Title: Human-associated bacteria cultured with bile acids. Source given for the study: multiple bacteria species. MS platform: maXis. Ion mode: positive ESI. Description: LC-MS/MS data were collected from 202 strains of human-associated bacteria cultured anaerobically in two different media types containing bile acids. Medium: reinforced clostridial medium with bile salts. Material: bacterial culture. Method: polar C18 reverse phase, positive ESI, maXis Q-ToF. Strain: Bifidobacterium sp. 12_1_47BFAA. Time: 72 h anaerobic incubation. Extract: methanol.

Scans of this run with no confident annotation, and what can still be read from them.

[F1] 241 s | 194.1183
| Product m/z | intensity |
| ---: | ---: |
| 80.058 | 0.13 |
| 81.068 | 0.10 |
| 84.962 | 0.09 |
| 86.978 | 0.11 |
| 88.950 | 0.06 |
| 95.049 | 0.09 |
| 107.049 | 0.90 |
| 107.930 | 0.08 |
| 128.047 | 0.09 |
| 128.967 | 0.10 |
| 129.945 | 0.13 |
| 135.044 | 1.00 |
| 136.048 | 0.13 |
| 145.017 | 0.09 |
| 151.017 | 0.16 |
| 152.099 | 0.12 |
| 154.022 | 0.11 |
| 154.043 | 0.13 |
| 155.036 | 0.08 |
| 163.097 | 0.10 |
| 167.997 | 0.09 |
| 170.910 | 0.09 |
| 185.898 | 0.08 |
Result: The ion is C11H16NO2+. A better scan would help confirm this. Estimated probability 0.95.
Chance of each structure: (4-carboxyphenyl)methyl-trimethylazanium, C[N+](C)(C)Cc1ccc(C(=O)O)cc1 as [M]+, p=0.11; 2-phenyl-2-(trimethylazaniumyl)acetate, C[N+](C)(C)C(C(=O)[O-])c1ccccc1 as [M+H]+, p=0.03; C[N+](C)(C)CC(=O)c1ccc(O)cc1 as [M]+ (in silico), p=0.03; something else, p=0.83
Peak assignments: m/z 95.049 C6H7O+; m/z 107.049 C7H7O+; m/z 135.044 C8H7O2+

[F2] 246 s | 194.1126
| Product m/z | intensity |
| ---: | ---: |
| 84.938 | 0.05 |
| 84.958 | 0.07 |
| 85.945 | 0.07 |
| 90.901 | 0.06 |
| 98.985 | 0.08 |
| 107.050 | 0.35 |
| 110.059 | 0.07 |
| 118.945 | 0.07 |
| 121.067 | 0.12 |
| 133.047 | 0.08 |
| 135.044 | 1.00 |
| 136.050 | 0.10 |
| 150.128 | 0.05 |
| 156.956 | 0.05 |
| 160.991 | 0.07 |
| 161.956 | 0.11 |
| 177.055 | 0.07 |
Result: Unknown.

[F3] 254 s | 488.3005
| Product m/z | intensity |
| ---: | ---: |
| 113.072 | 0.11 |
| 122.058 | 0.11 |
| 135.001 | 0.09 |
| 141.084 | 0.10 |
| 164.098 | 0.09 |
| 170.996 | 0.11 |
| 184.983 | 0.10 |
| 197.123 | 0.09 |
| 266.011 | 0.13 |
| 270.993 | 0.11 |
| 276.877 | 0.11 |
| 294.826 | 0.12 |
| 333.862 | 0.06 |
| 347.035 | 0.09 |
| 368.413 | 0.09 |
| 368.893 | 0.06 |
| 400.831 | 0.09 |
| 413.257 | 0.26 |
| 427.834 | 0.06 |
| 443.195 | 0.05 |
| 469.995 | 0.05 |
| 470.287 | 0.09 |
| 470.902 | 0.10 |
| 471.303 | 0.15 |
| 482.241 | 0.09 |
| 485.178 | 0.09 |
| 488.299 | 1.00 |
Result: The ion is C26H43NNaO6+. A better scan would help confirm this.

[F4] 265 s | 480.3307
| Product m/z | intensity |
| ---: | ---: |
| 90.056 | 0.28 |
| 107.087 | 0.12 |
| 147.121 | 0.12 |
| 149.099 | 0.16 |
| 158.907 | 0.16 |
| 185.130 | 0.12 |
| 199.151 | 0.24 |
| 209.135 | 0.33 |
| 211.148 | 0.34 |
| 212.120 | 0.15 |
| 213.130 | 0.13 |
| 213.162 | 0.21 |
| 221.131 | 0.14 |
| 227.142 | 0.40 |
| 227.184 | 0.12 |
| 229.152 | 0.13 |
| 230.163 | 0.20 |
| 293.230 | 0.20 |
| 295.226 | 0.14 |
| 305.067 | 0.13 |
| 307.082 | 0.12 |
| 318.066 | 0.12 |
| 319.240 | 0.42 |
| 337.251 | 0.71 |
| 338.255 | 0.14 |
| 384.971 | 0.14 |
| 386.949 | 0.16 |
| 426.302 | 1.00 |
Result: The ion is C27H46NO6+. A better scan would help confirm this.

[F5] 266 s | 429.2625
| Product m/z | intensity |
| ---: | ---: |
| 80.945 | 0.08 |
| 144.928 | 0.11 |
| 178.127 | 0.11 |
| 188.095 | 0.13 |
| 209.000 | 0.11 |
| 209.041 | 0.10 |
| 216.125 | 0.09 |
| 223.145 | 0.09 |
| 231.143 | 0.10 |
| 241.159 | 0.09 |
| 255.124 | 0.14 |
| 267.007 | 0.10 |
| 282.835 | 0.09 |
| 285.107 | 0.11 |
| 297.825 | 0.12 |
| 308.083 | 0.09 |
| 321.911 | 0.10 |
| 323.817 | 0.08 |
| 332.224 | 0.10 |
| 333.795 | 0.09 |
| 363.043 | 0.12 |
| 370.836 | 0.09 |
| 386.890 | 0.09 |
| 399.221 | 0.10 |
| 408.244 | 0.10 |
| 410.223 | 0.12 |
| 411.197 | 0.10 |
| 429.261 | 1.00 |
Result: The ion is C24H38NaO5+. A better scan would help confirm this.

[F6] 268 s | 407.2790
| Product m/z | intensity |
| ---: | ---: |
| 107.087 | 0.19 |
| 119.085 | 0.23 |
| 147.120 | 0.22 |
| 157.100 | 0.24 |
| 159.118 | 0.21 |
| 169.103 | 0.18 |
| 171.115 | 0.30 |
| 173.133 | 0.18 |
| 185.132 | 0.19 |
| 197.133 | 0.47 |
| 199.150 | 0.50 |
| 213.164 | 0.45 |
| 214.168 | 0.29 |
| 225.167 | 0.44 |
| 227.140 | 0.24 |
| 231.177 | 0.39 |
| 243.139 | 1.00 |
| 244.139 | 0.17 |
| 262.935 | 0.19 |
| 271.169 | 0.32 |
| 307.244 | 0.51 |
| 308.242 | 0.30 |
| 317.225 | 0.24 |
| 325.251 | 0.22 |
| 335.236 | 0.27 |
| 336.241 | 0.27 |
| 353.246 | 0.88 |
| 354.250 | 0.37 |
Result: The ion is C24H39O5+. A better scan would help confirm this.

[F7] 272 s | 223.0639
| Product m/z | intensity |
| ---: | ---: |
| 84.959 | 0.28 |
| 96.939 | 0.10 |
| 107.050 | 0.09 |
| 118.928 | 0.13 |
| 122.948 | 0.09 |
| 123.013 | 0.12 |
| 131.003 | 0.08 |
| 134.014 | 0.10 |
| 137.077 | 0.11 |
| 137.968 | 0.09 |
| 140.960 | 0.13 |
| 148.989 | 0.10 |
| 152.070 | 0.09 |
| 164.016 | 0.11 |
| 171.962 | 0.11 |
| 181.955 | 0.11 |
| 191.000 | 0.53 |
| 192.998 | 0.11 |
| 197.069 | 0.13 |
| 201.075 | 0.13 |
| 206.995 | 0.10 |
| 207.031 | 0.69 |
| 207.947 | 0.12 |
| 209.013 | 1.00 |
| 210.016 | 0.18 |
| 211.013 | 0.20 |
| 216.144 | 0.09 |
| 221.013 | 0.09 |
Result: Tentative composition C9H19S3+. A better scan would help confirm this. Much of the strong signal is not assigned to this ion.

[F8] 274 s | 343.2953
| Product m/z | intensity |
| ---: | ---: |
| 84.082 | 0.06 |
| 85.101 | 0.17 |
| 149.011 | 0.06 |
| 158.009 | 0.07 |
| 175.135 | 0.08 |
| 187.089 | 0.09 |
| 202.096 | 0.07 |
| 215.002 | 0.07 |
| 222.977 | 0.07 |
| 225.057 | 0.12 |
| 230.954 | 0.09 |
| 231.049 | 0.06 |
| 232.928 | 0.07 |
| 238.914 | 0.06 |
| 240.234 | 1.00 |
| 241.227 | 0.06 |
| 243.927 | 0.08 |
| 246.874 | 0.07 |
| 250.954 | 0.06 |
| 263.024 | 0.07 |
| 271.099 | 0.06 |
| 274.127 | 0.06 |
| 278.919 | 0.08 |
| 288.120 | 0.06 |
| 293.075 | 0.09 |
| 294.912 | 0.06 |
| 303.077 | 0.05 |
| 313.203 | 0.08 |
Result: Tentative composition C19H39N2O3+.

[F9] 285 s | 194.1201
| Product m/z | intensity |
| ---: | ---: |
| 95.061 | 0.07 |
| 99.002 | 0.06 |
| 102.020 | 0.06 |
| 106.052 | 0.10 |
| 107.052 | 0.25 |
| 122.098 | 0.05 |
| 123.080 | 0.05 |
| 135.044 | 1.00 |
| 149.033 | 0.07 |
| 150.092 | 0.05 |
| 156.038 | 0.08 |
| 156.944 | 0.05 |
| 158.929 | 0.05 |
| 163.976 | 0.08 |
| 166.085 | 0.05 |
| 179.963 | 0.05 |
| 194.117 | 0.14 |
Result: No confident match or formula.

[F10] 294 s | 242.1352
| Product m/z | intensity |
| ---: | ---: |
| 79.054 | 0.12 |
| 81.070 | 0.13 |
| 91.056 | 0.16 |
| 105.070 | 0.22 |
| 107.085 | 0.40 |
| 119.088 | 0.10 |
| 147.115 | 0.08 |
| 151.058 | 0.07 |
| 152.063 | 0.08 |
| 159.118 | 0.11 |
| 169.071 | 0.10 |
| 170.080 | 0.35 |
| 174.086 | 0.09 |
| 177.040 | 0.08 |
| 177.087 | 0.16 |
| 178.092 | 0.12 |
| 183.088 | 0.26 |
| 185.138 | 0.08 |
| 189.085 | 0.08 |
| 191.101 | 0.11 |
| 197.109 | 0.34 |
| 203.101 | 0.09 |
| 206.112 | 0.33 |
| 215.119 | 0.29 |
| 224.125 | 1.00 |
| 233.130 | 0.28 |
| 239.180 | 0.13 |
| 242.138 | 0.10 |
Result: Losses from the precursor: H2O to 224.125.

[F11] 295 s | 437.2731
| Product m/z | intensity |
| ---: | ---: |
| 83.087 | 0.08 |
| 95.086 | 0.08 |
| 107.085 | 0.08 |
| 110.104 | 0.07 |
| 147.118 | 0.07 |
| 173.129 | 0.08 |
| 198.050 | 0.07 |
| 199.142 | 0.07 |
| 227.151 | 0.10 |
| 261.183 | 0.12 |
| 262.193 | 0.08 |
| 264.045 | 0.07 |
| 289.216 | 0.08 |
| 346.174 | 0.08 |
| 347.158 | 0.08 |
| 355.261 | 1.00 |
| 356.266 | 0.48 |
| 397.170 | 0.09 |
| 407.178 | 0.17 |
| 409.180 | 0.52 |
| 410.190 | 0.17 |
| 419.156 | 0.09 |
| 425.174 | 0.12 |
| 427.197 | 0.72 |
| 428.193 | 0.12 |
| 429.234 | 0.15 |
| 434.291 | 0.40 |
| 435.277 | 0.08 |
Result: Tentative composition C25H41O4S+. A better scan would help confirm this. Much of the strong signal is not assigned to this ion.

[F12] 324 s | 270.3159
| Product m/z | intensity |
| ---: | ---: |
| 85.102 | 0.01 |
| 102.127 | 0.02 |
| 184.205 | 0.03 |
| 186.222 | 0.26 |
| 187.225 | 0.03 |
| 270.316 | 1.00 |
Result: The ion is C18H40N+. A better scan would help confirm this. Estimated probability 0.97.
Peak assignments: m/z 85.102 C6H13+; m/z 186.222 C12H28N+; m/z 270.316 C18H40N+ (precursor)

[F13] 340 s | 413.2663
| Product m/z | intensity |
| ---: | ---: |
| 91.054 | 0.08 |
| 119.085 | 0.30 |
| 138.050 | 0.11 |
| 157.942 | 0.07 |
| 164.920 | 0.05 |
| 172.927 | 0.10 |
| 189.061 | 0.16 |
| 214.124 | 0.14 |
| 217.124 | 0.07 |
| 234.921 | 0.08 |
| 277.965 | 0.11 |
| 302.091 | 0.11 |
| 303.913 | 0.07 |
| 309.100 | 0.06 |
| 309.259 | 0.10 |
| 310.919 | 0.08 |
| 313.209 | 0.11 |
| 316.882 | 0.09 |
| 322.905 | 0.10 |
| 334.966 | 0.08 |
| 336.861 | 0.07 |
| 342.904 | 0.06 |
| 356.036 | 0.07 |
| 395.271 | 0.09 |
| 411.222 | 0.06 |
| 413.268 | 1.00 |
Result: Tentative composition C24H38NaO4+. A better scan would help confirm this.

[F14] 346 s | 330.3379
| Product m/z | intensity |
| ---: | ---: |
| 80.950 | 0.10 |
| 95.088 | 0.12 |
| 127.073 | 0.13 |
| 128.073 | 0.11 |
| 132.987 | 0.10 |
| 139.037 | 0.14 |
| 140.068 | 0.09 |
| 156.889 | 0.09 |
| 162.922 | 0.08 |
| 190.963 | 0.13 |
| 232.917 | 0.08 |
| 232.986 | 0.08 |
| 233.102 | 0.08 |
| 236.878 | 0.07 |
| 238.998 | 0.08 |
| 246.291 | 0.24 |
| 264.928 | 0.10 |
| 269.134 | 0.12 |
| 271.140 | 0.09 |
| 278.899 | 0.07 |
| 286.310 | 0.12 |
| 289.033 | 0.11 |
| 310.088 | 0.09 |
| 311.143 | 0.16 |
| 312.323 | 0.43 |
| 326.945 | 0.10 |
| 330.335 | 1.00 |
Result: The ion is C20H44NO2+. A better scan would help confirm this.

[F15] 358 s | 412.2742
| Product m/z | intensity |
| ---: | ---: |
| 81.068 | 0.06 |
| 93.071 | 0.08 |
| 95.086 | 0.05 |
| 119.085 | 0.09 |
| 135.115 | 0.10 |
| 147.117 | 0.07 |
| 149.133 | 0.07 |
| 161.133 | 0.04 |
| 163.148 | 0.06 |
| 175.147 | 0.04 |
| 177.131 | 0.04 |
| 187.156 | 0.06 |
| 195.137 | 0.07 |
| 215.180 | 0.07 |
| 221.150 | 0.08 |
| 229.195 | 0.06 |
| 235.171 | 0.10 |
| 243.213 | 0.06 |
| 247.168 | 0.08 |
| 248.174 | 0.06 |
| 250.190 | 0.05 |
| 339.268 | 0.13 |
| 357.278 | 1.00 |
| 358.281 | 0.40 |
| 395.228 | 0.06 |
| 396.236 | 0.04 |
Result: By mass alone: 163.148 C12H19+, 149.133 C11H17+, 147.117 C11H15+.

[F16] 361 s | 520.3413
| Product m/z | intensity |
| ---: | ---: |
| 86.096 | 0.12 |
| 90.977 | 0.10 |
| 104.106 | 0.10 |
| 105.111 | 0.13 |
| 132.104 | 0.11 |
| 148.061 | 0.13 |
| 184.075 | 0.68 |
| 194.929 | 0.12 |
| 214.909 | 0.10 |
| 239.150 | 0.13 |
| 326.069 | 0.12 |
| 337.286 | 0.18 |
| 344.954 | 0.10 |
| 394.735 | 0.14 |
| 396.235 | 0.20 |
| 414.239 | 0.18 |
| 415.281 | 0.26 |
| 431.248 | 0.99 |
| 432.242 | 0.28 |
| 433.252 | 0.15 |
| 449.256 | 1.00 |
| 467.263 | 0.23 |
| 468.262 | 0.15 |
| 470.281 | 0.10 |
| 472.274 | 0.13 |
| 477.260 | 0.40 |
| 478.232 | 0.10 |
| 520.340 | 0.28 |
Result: The ion is C26H51NO7P+. A better scan would help confirm this. Much of the strong signal is not assigned to this ion.

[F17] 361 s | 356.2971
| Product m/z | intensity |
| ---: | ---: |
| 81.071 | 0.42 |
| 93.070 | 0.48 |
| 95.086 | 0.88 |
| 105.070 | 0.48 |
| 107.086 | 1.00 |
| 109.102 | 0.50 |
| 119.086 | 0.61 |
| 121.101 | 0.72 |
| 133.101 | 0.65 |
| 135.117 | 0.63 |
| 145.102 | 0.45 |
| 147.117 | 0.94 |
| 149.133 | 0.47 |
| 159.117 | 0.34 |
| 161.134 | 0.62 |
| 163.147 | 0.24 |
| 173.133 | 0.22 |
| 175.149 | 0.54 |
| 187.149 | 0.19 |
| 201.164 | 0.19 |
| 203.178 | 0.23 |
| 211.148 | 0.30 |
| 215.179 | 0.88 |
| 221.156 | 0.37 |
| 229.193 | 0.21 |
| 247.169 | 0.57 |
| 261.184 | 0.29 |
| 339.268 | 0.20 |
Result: By mass alone: 173.133 C13H17+, 149.133 C11H17+, 147.117 C11H15+, 135.117 C10H15+, 133.101 C10H13+, 121.101 C9H13+, 119.086 C9H11+, 107.086 C8H11+, 105.070 C8H9+, 93.070 C7H9+.

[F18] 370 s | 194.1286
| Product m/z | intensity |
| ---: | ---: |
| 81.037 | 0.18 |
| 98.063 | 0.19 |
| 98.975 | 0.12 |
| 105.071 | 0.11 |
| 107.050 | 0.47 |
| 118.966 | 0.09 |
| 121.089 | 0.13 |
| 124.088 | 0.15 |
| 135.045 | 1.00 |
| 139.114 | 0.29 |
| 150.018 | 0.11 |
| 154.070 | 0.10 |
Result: Tentative composition C10H16N3O+. The call may need more than this one scan. Much of the strong signal is not assigned to this ion.

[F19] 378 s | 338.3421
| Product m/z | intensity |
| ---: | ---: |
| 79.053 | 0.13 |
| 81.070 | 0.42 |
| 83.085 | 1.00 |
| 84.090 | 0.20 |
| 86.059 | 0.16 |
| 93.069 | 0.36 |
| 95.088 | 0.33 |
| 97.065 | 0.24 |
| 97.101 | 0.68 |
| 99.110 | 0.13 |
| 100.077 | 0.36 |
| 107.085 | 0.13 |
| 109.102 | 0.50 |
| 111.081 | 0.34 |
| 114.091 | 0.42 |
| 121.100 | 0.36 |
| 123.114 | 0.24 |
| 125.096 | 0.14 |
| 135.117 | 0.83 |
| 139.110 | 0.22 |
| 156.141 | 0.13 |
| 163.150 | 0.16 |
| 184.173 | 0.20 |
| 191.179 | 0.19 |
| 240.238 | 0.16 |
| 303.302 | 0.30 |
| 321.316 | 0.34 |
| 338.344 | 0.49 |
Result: Likely formula C22H43NO ([M+H]+, ion C22H44NO+). Likely class: Fatty Acyls. Estimated probability 0.93.
Peak assignments: m/z 81.070 C6H9+; m/z 83.085 C6H11+; m/z 86.059 C4H8NO+; m/z 93.069 C7H9+; m/z 97.065 C6H9O+; m/z 97.101 C7H13+; m/z 107.085 C8H11+; m/z 109.102 C8H13+; m/z 111.081 C7H11O+; m/z 114.091 C6H12NO+; m/z 121.100 C9H13+; m/z 125.096 C8H13O+; m/z 135.117 C10H15+; m/z 321.316 C22H41O+; m/z 338.344 C22H44NO+ (precursor)
